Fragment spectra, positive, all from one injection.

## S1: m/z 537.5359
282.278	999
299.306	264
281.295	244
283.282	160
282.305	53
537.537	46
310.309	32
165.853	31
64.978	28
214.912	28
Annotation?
[M+H]+ of C34H68N2O2; a weak lead is N-[2-(hexadecanoylamino)ethyl]hexadecanamide, CCCCCCCCCCCCCCCC(=O)NCCNC(=O)CCCCCCCCCCCCCCC or something close to it. Class: Fatty Acyls. tR 7.3 min.
Structure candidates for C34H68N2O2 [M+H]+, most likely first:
  N-[2-(hexadecanoylamino)ethyl]hexadecanamide, CCCCCCCCCCCCCCCC(=O)NCCNC(=O)CCCCCCCCCCCCCCC, p=0.68
  something else, p=0.32
Peak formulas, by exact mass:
  281.295: C18H37N2+
  282.278: C18H36NO+
  299.306: C18H39N2O+
  537.537: precursor

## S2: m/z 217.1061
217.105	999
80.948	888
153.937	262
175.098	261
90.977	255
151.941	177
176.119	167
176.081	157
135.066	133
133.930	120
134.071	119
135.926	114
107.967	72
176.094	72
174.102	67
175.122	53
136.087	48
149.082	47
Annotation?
Tentative composition C9H14N4NaO+. Another ion of the same compound would help confirm this. tR 7.4 min.

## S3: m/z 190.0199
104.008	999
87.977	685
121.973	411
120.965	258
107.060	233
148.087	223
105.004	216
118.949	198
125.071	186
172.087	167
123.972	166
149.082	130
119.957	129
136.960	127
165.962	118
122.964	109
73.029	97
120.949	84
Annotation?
Unassigned. tR 7.4 min.

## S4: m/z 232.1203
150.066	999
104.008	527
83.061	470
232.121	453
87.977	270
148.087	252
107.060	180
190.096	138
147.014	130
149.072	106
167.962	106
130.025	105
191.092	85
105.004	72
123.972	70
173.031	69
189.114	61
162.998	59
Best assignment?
Likely formula C11H13N5O ([M+H]+, ion C11H14N5O+). A better scan would help confirm this. tR 7.3 min.
Peak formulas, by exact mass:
  83.061: C4H7N2+
  107.060: C6H7N2+
  148.087: C8H10N3+ (C3H4N2O lost)
  149.072: C8H9N2O+ (C3H5N3 lost)
  150.066: C7H8N3O+ (C4H6N2 lost)
  189.114: C10H13N4+ (HNCO lost)
  190.096: C10H12N3O+ (CH2N2 lost)
  191.092: C9H11N4O+ (C2H3N lost)
  232.121: precursor

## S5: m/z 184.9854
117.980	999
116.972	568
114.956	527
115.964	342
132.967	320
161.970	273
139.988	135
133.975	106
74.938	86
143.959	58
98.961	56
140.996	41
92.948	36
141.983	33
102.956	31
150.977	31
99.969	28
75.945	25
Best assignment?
Reads as inorganic or metal-containing ion. tR 7.4 min.

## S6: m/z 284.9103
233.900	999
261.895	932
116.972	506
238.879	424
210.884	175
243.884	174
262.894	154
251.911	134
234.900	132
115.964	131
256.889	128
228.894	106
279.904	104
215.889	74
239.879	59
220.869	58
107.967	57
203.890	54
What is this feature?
Reads as inorganic or metal-containing ion. tR 7.4 min.

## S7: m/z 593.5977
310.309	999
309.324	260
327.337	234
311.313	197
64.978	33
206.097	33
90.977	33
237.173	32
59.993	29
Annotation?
[M+H]+ of C38H76N2O2; probably CCCCCCCCCCCCCCCCCC(=O)NCCNC(=O)CCCCCCCCCCCCCCCCC or a near isomer. Class: Fatty Acyls. tR 7.4 min.
Structure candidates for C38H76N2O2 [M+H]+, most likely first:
  CCCCCCCCCCCCCCCCCC(=O)NCCNC(=O)CCCCCCCCCCCCCCCCC, p=0.75
  something else, p=0.25
Peak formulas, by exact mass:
  309.324: C20H41N2+
  310.309: C20H40NO+
  327.337: C20H43N2O+

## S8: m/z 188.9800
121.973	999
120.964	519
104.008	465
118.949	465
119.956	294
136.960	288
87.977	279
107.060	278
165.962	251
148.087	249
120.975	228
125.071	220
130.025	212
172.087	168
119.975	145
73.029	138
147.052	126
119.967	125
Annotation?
Reads as inorganic or metal-containing ion. A better scan would help confirm this. tR 7.2 min.

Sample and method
Organism or sample type: Mus musculus
MS platform: Q Exactive
Preparation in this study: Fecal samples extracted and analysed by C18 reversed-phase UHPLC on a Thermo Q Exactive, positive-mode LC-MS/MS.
Treatment: control (no sleep disruption)
Time: before sleep disruption
Strain: C57BL/6N
Material: feces
Medium: regular chow diet
Method: C18 RP UHPLC, Q Exactive, positive mode
Latitude and longitude as deposited: 42.06 N, 87.67 W
Study: ONR MouseStudy
